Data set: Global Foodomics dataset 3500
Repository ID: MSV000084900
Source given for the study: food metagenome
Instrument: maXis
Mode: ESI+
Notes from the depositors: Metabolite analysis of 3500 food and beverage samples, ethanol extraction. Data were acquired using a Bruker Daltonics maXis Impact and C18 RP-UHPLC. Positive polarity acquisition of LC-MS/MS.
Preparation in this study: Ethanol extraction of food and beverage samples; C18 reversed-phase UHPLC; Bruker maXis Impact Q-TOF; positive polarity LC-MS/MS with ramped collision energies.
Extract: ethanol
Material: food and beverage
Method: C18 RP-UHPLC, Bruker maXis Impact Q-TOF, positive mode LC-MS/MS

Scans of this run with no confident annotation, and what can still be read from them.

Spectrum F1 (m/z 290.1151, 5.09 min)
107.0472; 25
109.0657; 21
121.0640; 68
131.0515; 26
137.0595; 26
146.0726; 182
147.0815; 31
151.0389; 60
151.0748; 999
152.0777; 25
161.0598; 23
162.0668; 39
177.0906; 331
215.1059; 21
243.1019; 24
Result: Tentatively N-trans-cinnamoyltyramine, O=C(C=Cc1ccccc1)NCCc1ccc(O)cc1 (C17H17NO2, [M+Na]+). Class: Cinnamic acids and derivatives. Another ion of the same compound would help confirm this.
Peak formulas, by exact mass: 177.0906 C11H13O2+ (C6H4NNa lost); 151.0748 C9H11O2+ (C8H6NNa lost); 146.0726 C10H10O+•; 121.0640 C8H9O+ (C9H8NNaO lost)

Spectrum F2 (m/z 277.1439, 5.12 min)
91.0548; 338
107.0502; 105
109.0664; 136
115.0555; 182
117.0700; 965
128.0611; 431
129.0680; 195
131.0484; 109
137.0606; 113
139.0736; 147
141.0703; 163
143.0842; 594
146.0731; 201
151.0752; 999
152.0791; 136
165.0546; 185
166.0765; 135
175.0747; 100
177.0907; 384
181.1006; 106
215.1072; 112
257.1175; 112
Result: Ion formula probably C16H21O4+.
Peak formulas, by exact mass: 181.1006 C14H13+ (C2H8O4 lost); 177.0907 C11H13O2+ (C5H8O2 lost); 175.0747 C11H11O2+ (C5H10O2 lost); 166.0765 C13H10+•; 165.0546 C9H9O3+ (C7H12O lost); 151.0752 C9H11O2+ (C7H10O2 lost); 146.0731 C10H10O+•; 141.0703 C11H9+ (C5H12O4 lost); 131.0484 C9H7O+ (C7H14O3 lost); 128.0611 C10H8+•; 117.0700 C9H9+ (C7H12O4 lost); 91.0548 C7H7+ (C9H14O4 lost)

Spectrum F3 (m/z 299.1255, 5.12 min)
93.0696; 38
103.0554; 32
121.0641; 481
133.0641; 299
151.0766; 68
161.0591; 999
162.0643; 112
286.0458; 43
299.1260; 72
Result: Ion formula probably C16H20NaO4+.
Peak formulas, by exact mass: 299.1260 precursor; 161.0591 C10H9O2+ (C6H11NaO2 lost); 133.0641 C9H9O+ (C7H11NaO3 lost); 121.0641 C8H9O+ (C8H11NaO3 lost)

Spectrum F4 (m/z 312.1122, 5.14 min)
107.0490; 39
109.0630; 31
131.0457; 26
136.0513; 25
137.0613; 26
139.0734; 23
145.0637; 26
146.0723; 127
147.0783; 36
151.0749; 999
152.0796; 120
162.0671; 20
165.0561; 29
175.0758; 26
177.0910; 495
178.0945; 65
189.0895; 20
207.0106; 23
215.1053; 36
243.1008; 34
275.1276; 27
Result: Unassigned.

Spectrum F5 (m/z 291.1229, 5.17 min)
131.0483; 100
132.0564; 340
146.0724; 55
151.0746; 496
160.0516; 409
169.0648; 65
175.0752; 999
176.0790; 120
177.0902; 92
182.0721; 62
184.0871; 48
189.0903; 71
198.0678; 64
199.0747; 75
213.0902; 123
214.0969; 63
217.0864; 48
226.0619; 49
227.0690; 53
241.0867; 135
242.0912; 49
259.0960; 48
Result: Tentatively 11-Methoxy-5,6-dihydroyangonin, COC1=CC(=O)OC(C=Cc2ccc(OC)c(OC)c2)C1 (C16H18O5, [M+H]+). Class: Kavalactones.
Structure candidates for C16H18O5 [M+H]+, most likely first: 11-Methoxy-5,6-dihydroyangonin, COC1=CC(=O)OC(C=Cc2ccc(OC)c(OC)c2)C1 (0.51); C=C1CC(C=Cc2cc(OC)c(OC)c(OC)c2)OC1=O (0.06); not listed (0.43)
Peak formulas, by exact mass: 259.0960 C15H15O4+ (CH4O lost); 227.0690 C14H11O3+ (C2H8O2 lost); 213.0902 C14H13O2+ (C2H6O3 lost); 199.0747 C13H11O2+ (C3H8O3 lost); 189.0903 C12H13O2+ (C4H6O3 lost); 177.0902 C11H13O2+ (C5H6O3 lost); 175.0752 C11H11O2+ (C5H8O3 lost); 169.0648 C12H9O+ (C4H10O4 lost); 160.0516 C10H8O2+•; 151.0746 C9H11O2+ (C7H8O3 lost); 132.0564 C9H8O+•; 131.0483 C9H7O+ (C7H12O4 lost)

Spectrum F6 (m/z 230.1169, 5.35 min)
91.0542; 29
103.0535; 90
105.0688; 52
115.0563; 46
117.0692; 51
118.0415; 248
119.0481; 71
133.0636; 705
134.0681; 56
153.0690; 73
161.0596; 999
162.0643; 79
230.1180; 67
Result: Ion formula probably C14H16NO2+. Class: Cinnamic acids and derivatives.
Peak formulas, by exact mass: 230.1180 precursor; 161.0596 C10H9O2+ (C4H7N lost); 153.0690 C12H9+ (C2H7NO2 lost); 133.0636 C9H9O+ (C5H7NO lost); 119.0481 C8H7O+ (C6H9NO lost); 118.0415 C8H6O+•; 117.0692 C9H9+ (C5H7NO2 lost); 105.0688 C8H9+ (C6H7NO2 lost); 103.0535 C8H7+ (C6H9NO2 lost)

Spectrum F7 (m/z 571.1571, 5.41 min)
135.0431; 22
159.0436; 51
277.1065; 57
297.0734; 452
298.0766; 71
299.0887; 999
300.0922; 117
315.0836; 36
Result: Ranked ion formulas (unconfirmed): C30H28NaO10+ 0.75. If right, neutral C30H28O10, [M+Na]+. Under C30H28NaO10+: peaks explained: 299.0887 C15H16NaO5+, 297.0734 C15H14NaO5+, 277.1065 C15H17O5+, 159.0436 C10H7O2+.

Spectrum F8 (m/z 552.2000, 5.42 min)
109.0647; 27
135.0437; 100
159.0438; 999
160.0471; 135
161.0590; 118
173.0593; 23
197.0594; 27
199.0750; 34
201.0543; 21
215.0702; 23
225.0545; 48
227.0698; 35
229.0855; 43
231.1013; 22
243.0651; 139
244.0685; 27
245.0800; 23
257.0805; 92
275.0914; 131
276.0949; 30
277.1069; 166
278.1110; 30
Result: Ranked ion formulas (unconfirmed): C19H35N3NaO14+ 0.12.

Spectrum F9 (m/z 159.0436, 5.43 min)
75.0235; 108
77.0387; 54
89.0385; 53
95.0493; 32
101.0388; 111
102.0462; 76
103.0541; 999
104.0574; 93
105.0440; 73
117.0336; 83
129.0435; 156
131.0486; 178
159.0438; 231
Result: Ion formula probably C10H7O2+. Possibly formed in the source.
Peak formulas, by exact mass: 159.0438 precursor; 131.0486 C9H7O+ (CO lost); 117.0336 C8H5O+ (C2H2O lost); 103.0541 C8H7+ (C2O2 lost); 101.0388 C8H5+ (C2H2O2 lost); 89.0385 C7H5+ (C3H2O2 lost); 77.0387 C6H5+ (C4H2O2 lost)

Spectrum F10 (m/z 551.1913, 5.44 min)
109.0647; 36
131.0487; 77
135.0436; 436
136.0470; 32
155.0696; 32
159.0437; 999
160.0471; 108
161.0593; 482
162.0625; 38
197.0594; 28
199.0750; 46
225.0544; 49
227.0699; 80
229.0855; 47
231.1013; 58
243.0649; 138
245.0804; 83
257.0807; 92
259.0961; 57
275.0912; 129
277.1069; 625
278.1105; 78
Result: Ranked ion formulas (unconfirmed): C22H35N2O12S+ 0.33.

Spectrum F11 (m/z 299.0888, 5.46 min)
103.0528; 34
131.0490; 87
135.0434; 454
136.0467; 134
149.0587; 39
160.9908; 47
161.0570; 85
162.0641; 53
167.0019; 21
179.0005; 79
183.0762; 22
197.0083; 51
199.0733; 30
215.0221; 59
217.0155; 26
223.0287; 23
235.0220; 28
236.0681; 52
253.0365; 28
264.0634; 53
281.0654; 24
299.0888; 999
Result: [M+Na]+ of C15H16O5, probably 7,8-dihydromethysticin, COC1=CC(=O)OC(CCc2ccc3c(c2)OCO3)C1.
Structure candidates for C15H16O5 [M+Na]+, most likely first: 7,8-dihydromethysticin, COC1=CC(=O)OC(CCc2ccc3c(c2)OCO3)C1 (0.81); not listed (0.19)
Peak formulas, by exact mass: 299.0888 precursor; 236.0681 C12H12O5+•; 199.0733 C11H12NaO2+ (C4H4O3 lost); 161.0570 C8H10NaO2+ (C7H6O3 lost); 149.0587 C9H9O2+ (*CCc1ccc2c(c1)OCO2); 135.0434 C8H7O2+ methylenedioxybenzyl or methoxybenzoyl; 131.0490 C9H7O+ (C6H9NaO4 lost)

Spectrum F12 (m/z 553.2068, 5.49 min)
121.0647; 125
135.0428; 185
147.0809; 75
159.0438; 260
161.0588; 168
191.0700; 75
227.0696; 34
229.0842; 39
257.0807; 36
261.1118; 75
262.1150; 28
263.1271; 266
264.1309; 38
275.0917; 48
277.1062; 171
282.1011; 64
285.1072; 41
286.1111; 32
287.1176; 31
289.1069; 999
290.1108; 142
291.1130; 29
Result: Ion formula probably C30H33O10+.
Peak formulas, by exact mass: 289.1069 C16H17O5+; 277.1062 C15H17O5+; 275.0917 C15H15O5+; 263.1271 C15H19O4+; 261.1118 C15H17O4+; 191.0700 C11H11O3+; 161.0588 C10H9O2+; 159.0438 C10H7O2+; 147.0809 C10H11O+; 135.0428 C8H7O2+; 121.0647 C8H9O+

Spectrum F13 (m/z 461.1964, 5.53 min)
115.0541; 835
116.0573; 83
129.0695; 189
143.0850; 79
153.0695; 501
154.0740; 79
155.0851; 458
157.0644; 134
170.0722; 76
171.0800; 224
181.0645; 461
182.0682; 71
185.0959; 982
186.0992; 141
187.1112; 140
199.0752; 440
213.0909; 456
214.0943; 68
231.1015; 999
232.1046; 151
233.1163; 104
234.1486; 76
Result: Possibly a dimer of the ion at 231.1015. Fragments with one fitting formula: 155.0851 C12H11+, 143.0850 C11H11+, 129.0695 C10H9+, 115.0541 C9H7+. Ranked ion formulas (unconfirmed): C16H33N2O13+ 0.09.

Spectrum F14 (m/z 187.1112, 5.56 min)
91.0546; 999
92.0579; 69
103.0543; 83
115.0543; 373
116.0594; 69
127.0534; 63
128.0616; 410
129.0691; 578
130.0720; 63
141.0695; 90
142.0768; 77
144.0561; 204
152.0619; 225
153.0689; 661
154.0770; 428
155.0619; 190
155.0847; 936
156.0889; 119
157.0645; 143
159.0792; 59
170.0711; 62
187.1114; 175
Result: Ion formula probably C13H15O+. Possibly formed in the source.
Peak formulas, by exact mass: 187.1114 precursor; 159.0792 C11H11O+ (C2H4 lost); 157.0645 C11H9O+ (C2H6 lost); 155.0847 C12H11+ (CH4O lost); 154.0770 C12H10+•; 153.0689 C12H9+ (CH6O lost); 144.0561 C10H8O+•; 141.0695 C11H9+ (C2H6O lost); 129.0691 C10H9+ (C3H6O lost); 128.0616 C10H8+•; 127.0534 C10H7+ (C3H8O lost); 115.0543 C9H7+ (C4H8O lost); 103.0543 C8H7+ (C5H8O lost); 91.0546 C7H7+ (C6H8O lost)

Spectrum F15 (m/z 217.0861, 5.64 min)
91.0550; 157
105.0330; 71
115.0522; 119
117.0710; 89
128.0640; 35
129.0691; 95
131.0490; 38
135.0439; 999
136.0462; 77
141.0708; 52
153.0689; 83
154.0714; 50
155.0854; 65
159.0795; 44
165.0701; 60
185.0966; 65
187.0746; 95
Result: Ion formula probably C13H13O3+.
Structure candidates for C13H12O3 [M+H]+, most likely first: 6-(3,4-Methylenedioxyphenyl)-3,5-hexadien-2-one, CC(=O)C=CC=Cc1ccc2c(c1)OCO2 (0.13); not listed (0.87)
Peak formulas, by exact mass: 187.0746 C12H11O2+ (CH2O lost); 159.0795 C11H11O+ (C2H2O2 lost); 155.0854 C12H11+ (CH2O3 lost); 153.0689 C12H9+ (CH2O2 + H2O lost); 135.0439 C8H7O2+ (C5H6O lost); 129.0691 C10H9+ (C3H4O3 lost); 105.0330 C7H5O+ (C6H8O2 lost); 91.0550 C7H7+ (C6H6O3 lost)

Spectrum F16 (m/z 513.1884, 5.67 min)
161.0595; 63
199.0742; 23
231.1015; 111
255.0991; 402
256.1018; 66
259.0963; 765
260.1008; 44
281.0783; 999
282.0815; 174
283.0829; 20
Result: Ion formula probably C29H30NaO7+.
Peak formulas, by exact mass: 281.0783 C15H14NaO4+; 259.0963 C15H15O4+; 255.0991 C14H16NaO3+; 231.1015 C14H15O3+; 161.0595 C10H9O2+

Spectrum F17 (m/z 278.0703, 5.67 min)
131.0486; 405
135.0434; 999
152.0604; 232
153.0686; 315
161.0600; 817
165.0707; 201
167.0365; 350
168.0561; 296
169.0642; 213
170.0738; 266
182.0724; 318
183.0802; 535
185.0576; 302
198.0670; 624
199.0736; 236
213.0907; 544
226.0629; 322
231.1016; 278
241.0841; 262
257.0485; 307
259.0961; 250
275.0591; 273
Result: No annotation.

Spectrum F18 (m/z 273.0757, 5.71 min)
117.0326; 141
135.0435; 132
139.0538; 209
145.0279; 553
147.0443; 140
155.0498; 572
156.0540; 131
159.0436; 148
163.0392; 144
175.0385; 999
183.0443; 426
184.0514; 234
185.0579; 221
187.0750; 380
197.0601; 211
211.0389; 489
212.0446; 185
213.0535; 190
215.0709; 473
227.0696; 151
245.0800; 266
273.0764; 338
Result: Tentatively COc1cc(C=Cc2ccc3c(c2)OCO3)oc(=O)c1 (C15H12O5, [M+H]+).
Structure candidates for C15H12O5 [M+H]+, most likely first: COc1cc(C=Cc2ccc3c(c2)OCO3)oc(=O)c1 (0.50); O=C(C=Cc1ccc2c(c1)OCO2)C1C(=O)CCC1=O (0.04); not listed (0.46)
Peak formulas, by exact mass: 273.0764 precursor; 245.0800 C14H13O4+ (CO lost); 227.0696 C14H11O3+ (CH2O2 lost); 213.0535 C13H9O3+ (C2H4O2 lost); 211.0389 C13H7O3+ (C2H6O2 lost); 197.0601 C13H9O2+ (C2H4O3 lost); 187.0750 C12H11O2+ (C3H2O3 lost); 184.0514 C12H8O2+•; 183.0443 C12H7O2+ (C3H6O3 lost); 175.0385 C10H7O3+ (C5H6O2 lost); 163.0392 C9H7O3+ (C6H6O2 lost); 159.0436 C10H7O2+ (C5H6O3 lost); 147.0443 C9H7O2+ (C6H6O3 lost); 145.0279 C9H5O2+ (C6H8O3 lost); 139.0538 C11H7+ (C4H6O5 lost); 135.0435 C8H7O2+ (C7H6O3 lost); 117.0326 C8H5O+ (C7H8O4 lost)

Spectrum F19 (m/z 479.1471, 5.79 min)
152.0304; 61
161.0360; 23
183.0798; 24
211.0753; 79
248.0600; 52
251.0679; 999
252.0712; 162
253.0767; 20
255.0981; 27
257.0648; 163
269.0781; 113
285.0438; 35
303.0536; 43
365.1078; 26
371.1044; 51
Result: The ion is C28H24NaO6+. A better scan would help confirm this.
Peak formulas, by exact mass: 269.0781 C14H14NaO4+; 251.0679 C14H12NaO3+; 211.0753 C14H11O2+

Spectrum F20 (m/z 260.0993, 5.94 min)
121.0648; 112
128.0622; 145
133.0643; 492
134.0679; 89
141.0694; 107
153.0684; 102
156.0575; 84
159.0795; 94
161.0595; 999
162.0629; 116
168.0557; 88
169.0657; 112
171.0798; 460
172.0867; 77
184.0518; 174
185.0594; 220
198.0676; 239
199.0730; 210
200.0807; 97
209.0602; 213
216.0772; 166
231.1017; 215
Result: Fragments with one fitting formula: 121.0648 C8H9O+.

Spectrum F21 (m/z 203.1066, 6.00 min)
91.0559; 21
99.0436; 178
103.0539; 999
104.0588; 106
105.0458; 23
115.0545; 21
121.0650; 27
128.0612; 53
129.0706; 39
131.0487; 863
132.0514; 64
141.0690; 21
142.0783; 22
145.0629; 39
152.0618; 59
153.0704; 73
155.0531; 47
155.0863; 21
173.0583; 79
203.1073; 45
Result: Likely formula C13H14O2 ([M+H]+, ion C13H15O2+).
Structure candidates for C13H14O2 [M+H]+, most likely first: CCC(=O)CC(=O)C=Cc1ccccc1 (in silico) (0.07); COC(C)=CC(=O)C=Cc1ccccc1 (in silico) (0.06); not listed (0.87)
Peak formulas, by exact mass: 203.1073 precursor; 173.0583 C11H9O2+ (C2H6 lost); 153.0704 C12H9+ (CH6O2 lost); 131.0487 C9H7O+ (C4H8O lost); 103.0539 C8H7+ (C5H8O2 lost); 99.0436 C5H7O2+ (C8H8 lost)

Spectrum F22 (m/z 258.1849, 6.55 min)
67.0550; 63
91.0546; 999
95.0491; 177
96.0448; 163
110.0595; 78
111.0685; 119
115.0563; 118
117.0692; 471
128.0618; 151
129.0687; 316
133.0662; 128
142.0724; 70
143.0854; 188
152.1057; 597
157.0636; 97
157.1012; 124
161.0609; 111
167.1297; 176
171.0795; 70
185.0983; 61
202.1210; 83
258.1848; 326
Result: Likely formula C17H23NO ([M+H]+, ion C17H24NO+).
Peak formulas, by exact mass: 258.1848 precursor; 171.0795 C12H11O+ (C5H13N lost); 157.1012 C12H13+ (C5H11NO lost); 157.0636 C11H9O+ (C6H15N lost); 152.1057 C9H14NO+ (C8H10 lost); 143.0854 C11H11+ (C6H13NO lost); 129.0687 C10H9+ (C7H15NO lost); 128.0618 C10H8+•; 117.0692 C9H9+ (C8H15NO lost); 110.0595 C6H8NO+ (C11H16 lost); 96.0448 C5H6NO+ (C12H18 lost); 95.0491 C6H7O+ (C11H17N lost); 91.0546 C7H7+ (C10H17NO lost); 67.0550 C5H7+ (C12H17NO lost)
